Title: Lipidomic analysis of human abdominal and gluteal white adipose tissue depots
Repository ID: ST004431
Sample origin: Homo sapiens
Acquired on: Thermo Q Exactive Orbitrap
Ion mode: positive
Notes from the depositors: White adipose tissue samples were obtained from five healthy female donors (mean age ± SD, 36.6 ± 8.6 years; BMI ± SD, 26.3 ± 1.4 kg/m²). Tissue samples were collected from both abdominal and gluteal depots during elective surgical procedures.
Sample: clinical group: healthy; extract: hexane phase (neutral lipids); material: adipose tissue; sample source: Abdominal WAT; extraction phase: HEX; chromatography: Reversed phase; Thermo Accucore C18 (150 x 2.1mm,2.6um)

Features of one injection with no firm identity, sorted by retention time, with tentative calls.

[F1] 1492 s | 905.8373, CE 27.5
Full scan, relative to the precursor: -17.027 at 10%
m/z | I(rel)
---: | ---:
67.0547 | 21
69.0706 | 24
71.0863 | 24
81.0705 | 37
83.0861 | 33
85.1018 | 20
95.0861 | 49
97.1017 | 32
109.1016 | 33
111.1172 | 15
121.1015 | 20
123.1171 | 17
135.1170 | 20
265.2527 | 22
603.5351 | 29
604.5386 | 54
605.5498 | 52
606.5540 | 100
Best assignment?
Low-mass fragments fit 123.1171 C9H15+, 111.1172 C8H15+, 109.1016 C8H13+, 97.1017 C7H13+, 95.0861 C7H11+, 85.1018 C6H13+, 83.0861 C6H11+, 81.0705 C6H9+, 71.0863 C5H11+, 69.0706 C5H9+, 67.0547 C5H7+.

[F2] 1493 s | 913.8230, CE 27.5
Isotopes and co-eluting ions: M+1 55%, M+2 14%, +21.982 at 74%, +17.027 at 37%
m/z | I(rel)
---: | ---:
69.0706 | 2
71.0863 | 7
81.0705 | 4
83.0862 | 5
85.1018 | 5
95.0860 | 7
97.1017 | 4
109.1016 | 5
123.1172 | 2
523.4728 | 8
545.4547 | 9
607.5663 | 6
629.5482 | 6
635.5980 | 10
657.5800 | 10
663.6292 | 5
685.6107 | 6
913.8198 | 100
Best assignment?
Likely formula C57H110O6 ([M+Na]+, ion C57H110NaO6+). Class: Glycerolipids. A better scan would help confirm this. Estimated probability 0.89.
Peaks: 913.8198: C57H110NaO6+ precursor; 657.5800: C41H78NaO4+; 545.4547: C33H62NaO4+; 123.1172: C9H15+; 109.1016: C8H13+; 97.1017: C7H13+; 95.0860: C7H11+; 85.1018: C6H13+; 83.0862: C6H11+; 81.0705: C6H9+; 71.0863: C5H11+; 69.0706: C5H9+

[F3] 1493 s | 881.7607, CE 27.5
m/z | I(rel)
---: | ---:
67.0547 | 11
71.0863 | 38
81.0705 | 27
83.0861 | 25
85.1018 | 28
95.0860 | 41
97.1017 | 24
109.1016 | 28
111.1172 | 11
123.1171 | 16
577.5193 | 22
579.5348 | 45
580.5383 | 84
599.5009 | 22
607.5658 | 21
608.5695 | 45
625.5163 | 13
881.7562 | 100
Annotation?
The ion is C55H102NaO6+. Class: Glycerolipids. A better scan would help confirm this. Estimated probability 0.94. The spectrum may be mixed.
Peaks: 881.7562: C55H102NaO6+ precursor; 607.5658: C37H76NaO4+; 579.5348: C35H72NaO4+; 577.5193: C35H70NaO4+; 123.1171: C9H15+; 111.1172: C8H15+; 109.1016: C8H13+; 97.1017: C7H13+; 95.0860: C7H11+; 85.1018: C6H13+; 83.0861: C6H11+; 81.0705: C6H9+; 71.0863: C5H11+; 67.0547: C5H7+

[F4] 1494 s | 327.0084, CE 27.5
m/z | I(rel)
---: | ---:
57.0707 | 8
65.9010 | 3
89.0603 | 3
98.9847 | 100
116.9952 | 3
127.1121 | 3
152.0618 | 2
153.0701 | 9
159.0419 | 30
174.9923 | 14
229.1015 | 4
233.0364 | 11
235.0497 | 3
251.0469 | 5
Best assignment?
Best ion formula, uncertain: C9H19Cl3O4P+. The spectrum may be mixed.

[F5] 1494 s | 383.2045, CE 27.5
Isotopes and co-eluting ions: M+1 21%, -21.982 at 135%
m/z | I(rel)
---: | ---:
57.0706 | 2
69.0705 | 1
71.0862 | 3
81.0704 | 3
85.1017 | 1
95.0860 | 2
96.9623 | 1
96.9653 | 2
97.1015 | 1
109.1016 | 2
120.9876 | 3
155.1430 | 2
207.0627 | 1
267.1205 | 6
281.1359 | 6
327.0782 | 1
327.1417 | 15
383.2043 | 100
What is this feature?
Likely Tributyl citrate, CCCCOC(=O)CC(O)(CC(=O)OCCCC)C(=O)OCCCC (C18H32O7, [M+Na]+). Class: Carboxylic acids and derivatives. Estimated probability 0.85.
Peaks: 383.2043: C18H32NaO7+ precursor; 327.1417: C14H24NaO7+ (C4H8 lost); 267.1205: C12H20NaO5+; 207.0627: C9H12NaO4+; 155.1430: C10H19O+; 109.1016: C8H13+; 97.1015: C7H13+; 95.0860: C7H11+; 85.1017: C6H13+; 81.0704: C6H9+; 71.0862: C5H11+; 69.0705: C5H9+; 57.0706: C4H9+ from *CCCC
Chance of each structure for C18H32O7 [M+Na]+: Tributyl citrate, CCCCOC(=O)CC(O)(CC(=O)OCCCC)C(=O)OCCCC: 0.85; tris(2-methylpropyl) 2-hydroxypropane-1,2,3-tricarboxylate, CC(C)COC(=O)CC(O)(CC(=O)OCC(C)C)C(=O)OCC(C)C: 0.06; none of these: 0.09

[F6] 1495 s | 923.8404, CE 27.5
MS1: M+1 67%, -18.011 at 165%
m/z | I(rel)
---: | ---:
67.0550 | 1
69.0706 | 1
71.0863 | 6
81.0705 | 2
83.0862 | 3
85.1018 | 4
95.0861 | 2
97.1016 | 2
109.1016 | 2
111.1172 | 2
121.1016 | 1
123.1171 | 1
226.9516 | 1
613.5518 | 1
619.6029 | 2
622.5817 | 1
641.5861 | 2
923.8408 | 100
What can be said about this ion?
Best ion formula, uncertain: C59H112NaO5+. Estimated probability 0.69.
Peaks: 923.8408: C59H112NaO5+ precursor; 641.5861: C41H78NaO3+; 123.1171: C9H15+; 111.1172: C8H15+; 109.1016: C8H13+; 97.1016: C7H13+; 95.0861: C7H11+; 85.1018: C6H13+; 83.0862: C6H11+; 81.0705: C6H9+; 71.0863: C5H11+; 69.0706: C5H9+; 67.0550: C5H7+

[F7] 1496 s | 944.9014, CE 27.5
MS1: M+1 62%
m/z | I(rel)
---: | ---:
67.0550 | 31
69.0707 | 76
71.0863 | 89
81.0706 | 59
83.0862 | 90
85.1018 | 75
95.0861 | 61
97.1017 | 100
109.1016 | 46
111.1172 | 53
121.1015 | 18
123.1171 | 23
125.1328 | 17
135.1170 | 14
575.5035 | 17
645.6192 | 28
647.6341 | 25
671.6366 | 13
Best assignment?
Best ion formula, uncertain: C61H118NO5+.
Peaks: 671.6366: C45H83O3+; 647.6341: C43H83O3+; 645.6192: C43H81O3+; 125.1328: C9H17+; 123.1171: C9H15+; 111.1172: C8H15+; 109.1016: C8H13+; 97.1017: C7H13+; 95.0861: C7H11+; 85.1018: C6H13+; 83.0862: C6H11+; 81.0706: C6H9+; 71.0863: C5H11+; 69.0707: C5H9+; 67.0550: C5H7+

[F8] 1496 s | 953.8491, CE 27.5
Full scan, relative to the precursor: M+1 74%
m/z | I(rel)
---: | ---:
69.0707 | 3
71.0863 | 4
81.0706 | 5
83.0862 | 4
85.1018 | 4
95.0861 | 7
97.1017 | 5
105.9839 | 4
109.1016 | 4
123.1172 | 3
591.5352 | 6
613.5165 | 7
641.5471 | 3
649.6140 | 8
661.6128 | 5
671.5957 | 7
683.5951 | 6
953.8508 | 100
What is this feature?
Likely formula C60H114O6 ([M+Na]+, ion C60H114NaO6+). Estimated probability 0.70.
Peaks: 953.8508: C60H114NaO6+ precursor; 671.5957: C42H80NaO4+; 661.6128: C41H82NaO4+; 123.1172: C9H15+; 109.1016: C8H13+; 97.1017: C7H13+; 95.0861: C7H11+; 85.1018: C6H13+; 83.0862: C6H11+; 81.0706: C6H9+; 71.0863: C5H11+; 69.0707: C5H9+

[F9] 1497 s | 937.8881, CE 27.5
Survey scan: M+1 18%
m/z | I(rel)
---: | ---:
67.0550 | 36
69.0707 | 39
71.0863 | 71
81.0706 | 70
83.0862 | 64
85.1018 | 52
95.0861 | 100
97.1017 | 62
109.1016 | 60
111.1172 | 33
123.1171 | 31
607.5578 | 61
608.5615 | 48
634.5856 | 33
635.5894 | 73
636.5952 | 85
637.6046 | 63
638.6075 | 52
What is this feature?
Low-mass fragments fit 123.1171 C9H15+, 111.1172 C8H15+, 109.1016 C8H13+, 97.1017 C7H13+, 95.0861 C7H11+, 85.1018 C6H13+, 83.0862 C6H11+, 81.0706 C6H9+, 71.0863 C5H11+, 69.0707 C5H9+, 67.0550 C5H7+.

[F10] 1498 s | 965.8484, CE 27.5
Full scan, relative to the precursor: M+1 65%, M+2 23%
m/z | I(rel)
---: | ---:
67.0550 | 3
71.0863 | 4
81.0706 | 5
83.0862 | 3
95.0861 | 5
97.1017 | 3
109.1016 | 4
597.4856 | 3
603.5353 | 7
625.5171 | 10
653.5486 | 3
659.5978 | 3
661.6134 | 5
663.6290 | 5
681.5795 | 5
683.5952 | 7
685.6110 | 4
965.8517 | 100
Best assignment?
Likely formula C61H114O6 ([M+Na]+, ion C61H114NaO6+). Class: Glycerolipids. A better scan would help confirm this. Estimated probability 0.85.
Peaks: 965.8517: C61H114NaO6+ precursor; 685.6110: C43H82NaO4+; 653.5486: C41H74NaO4+; 625.5171: C39H70NaO4+; 109.1016: C8H13+; 97.1017: C7H13+; 95.0861: C7H11+; 83.0862: C6H11+; 81.0706: C6H9+; 71.0863: C5H11+; 67.0550: C5H7+

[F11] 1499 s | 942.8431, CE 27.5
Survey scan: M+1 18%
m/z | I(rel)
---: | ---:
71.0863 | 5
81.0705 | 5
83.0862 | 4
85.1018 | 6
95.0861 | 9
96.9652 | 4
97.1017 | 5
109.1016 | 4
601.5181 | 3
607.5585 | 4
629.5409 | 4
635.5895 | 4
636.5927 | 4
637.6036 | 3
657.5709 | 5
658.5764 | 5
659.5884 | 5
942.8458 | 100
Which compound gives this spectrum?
Low-mass fragments fit 109.1016 C8H13+, 97.1017 C7H13+, 95.0861 C7H11+, 85.1018 C6H13+, 83.0862 C6H11+, 81.0705 C6H9+, 71.0863 C5H11+.

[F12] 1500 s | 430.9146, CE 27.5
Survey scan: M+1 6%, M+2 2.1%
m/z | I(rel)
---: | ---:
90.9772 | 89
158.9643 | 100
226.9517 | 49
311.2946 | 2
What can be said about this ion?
Reads as salt cluster ion (C6H6O12Na7+). Estimated probability 0.84.

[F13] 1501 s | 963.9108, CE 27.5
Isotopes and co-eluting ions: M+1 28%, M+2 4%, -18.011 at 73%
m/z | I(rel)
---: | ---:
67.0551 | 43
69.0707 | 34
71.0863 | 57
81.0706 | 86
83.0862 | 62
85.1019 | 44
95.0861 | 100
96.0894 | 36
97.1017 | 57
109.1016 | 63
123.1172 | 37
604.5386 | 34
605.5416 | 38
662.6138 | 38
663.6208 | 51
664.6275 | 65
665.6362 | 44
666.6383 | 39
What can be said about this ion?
Low-mass fragments fit 123.1172 C9H15+, 109.1016 C8H13+, 97.1017 C7H13+, 95.0861 C7H11+, 85.1019 C6H13+, 83.0862 C6H11+, 81.0706 C6H9+, 71.0863 C5H11+, 69.0707 C5H9+, 67.0551 C5H7+.

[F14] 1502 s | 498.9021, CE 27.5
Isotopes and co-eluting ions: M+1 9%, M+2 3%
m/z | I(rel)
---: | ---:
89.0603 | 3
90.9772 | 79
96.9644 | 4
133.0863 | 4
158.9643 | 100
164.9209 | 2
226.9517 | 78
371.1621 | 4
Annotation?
Reads as salt cluster ion (C7H3O10F6Na6+). Estimated probability 0.96.

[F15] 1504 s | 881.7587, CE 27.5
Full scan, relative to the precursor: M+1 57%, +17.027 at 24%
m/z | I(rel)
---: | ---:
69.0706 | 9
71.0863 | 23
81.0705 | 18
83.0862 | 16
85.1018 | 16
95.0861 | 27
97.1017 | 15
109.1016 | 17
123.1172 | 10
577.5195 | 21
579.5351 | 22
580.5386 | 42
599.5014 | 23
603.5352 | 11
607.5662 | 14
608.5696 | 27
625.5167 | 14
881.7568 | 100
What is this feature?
Best ion formula, uncertain: C55H102NaO6+. Class: Glycerolipids. Estimated probability 0.73.
Peaks: 881.7568: C55H102NaO6+ precursor; 607.5662: C37H76NaO4+; 599.5014: C37H68NaO4+; 123.1172: C9H15+; 109.1016: C8H13+; 97.1017: C7H13+; 95.0861: C7H11+; 85.1018: C6H13+; 83.0862: C6H11+; 81.0705: C6H9+; 71.0863: C5H11+; 69.0706: C5H9+
